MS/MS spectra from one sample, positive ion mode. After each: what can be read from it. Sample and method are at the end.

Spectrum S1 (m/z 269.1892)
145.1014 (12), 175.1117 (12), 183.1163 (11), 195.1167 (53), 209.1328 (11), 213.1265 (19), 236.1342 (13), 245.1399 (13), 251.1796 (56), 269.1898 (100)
Composition C19H25O+; not identified further. This scan alone may not settle the call. (p = 0.96). Retention 276 s.
Fragment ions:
  145.1014 C11H13+ (C8H12O lost)
  175.1117 C12H15O+ (C7H10 lost)
  183.1163 C14H15+ (C5H10O lost)
  195.1167 C15H15+ (C4H10O lost)
  209.1328 C16H17+ (C3H8O lost)
  251.1796 C19H23+ (H2O lost)
  269.1898 precursor

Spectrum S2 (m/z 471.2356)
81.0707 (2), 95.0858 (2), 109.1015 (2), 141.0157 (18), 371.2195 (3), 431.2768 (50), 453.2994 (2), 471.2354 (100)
Best ion formula, uncertain: C25H36NaO7+. Retention 282 s.

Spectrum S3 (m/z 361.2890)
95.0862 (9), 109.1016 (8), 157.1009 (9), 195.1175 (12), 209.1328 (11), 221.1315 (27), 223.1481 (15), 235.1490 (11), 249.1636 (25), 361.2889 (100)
Best ion formula, uncertain: C27H37+. (p = 0.82). Retention 286 s.
Fragment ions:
  95.0862 C7H11+
  109.1016 C8H13+
  157.1009 C12H13+
  195.1175 C15H15+ (C12H22 lost)
  209.1328 C16H17+ (C11H20 lost)
  223.1481 C17H19+ (C10H18 lost)
  235.1490 C18H19+ (C9H18 lost)
  249.1636 C19H21+ (C8H16 lost)
  361.2889 precursor

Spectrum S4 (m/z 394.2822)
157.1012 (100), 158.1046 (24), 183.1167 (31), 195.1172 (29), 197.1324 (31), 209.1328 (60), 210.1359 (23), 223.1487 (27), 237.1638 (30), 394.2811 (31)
Composition C27H37O2+; not identified further. What was isolated is the M+1 isotope of that ion. (p = 0.91). Retention 287 s.

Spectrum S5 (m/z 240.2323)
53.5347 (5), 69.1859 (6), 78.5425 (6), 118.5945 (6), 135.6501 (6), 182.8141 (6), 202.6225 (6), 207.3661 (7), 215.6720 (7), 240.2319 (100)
Composition C15H30NO+; not identified further. This scan alone may not settle the call. Retention 296 s.

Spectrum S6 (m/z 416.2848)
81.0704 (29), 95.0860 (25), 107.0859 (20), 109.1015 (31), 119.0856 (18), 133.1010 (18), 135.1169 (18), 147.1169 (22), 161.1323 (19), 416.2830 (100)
Low-mass fragments fit 161.1323 C12H17+, 147.1169 C11H15+, 135.1169 C10H15+, 133.1010 C10H13+, 119.0856 C9H11+, 109.1015 C8H13+, 107.0859 C8H11+, 95.0860 C7H11+, 81.0704 C6H9+. Retention 314 s.

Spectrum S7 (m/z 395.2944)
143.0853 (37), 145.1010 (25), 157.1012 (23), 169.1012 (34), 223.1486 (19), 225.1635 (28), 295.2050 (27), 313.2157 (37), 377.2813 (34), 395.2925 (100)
Low-mass fragments fit 169.1012 C13H13+, 157.1012 C12H13+, 145.1010 C11H13+, 143.0853 C11H11+. Retention 331 s.

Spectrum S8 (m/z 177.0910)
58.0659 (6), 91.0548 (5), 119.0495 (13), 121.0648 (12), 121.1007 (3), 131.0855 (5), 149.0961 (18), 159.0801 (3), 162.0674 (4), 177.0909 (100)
C11H13O2+; most likely C11H12O2 as [M+H]+. No structure assigned. (p = 0.71). Retention 332 s.
Fragment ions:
  91.0548 C7H7+ (C4H6O2 lost)
  119.0495 C8H7O+ (C3H6O lost)
  121.0648 C8H9O+ (C3H4O lost)
  121.1007 C9H13+ (C2O2 lost)
  131.0855 C10H11+ (CH2O2 lost)
  149.0961 C10H13O+ (CO lost)
  159.0801 C11H11O+ (H2O lost)
  162.0674 C10H10O2+•
  177.0909 precursor

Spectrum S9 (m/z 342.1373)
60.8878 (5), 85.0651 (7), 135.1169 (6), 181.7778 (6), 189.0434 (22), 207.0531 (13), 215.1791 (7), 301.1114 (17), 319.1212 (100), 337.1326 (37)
Low-mass fragments fit 135.1169 C10H15+, 85.0651 C5H9O+. Retention 351 s.

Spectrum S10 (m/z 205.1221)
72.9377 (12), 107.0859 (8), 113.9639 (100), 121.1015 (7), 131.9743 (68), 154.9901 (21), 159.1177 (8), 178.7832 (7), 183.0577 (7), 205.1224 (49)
Reads as inorganic or metal-containing ion. (p = 0.80). Retention 352 s.

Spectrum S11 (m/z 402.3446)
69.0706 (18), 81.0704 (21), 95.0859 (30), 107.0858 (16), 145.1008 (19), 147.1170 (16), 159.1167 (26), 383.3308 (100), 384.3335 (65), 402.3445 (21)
Composition C27H45O2+; not identified further. What was isolated is the M+1 isotope of that ion. (p = 0.98). Retention 361 s.

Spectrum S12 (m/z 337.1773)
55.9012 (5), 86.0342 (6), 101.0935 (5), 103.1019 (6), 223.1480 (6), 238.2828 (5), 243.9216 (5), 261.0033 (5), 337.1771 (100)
Best ion formula, uncertain: C20H26NaO3+. This scan alone may not settle the call. Retention 363 s.

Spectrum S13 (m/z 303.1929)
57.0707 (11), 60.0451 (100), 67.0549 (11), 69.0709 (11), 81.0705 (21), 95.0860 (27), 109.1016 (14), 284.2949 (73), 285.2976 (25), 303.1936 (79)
Low-mass fragments fit 109.1016 C8H13+, 95.0860 C7H11+, 81.0705 C6H9+, 67.0549 C5H7+. Retention 366 s.

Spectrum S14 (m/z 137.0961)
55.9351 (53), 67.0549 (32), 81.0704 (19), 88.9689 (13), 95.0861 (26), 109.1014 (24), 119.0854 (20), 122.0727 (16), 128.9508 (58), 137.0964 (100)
Composition C9H13O+; not identified further. (p = 1.00). Retention 367 s.
Fragment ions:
  67.0549 C5H7+ (C4H6O lost)
  81.0704 C6H9+ (C3H4O lost)
  95.0861 C7H11+ (C2H2O lost)
  109.1014 C8H13+ (CO lost)
  119.0854 C9H11+ (H2O lost)
  122.0727 C8H10O+•
  137.0964 precursor

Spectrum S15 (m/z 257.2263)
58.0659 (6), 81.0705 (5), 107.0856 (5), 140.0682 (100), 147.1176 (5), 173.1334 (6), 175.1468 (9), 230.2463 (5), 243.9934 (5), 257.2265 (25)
Composition C19H29+; not identified further. This scan alone may not settle the call. Some main peaks are unassigned, so the spectrum may be mixed. Retention 377 s.

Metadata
Organism or sample type: Rattus norvegicus
Acquired on: Q Exactive
Preparation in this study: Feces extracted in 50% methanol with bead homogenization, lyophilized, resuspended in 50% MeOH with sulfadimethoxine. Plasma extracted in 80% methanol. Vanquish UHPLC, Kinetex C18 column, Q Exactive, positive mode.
Strain: Sprague Dawley
Time: time point 4
Latitude and longitude as deposited: 42.06 N, 87.67 W
Extract: methanol-water methanol-water (1:1)
Method: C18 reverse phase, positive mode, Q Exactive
Sleep: ad libitum
Treatment: control diet
Material: feces
Study: ONR Primary - Stool and Plasma
Accession: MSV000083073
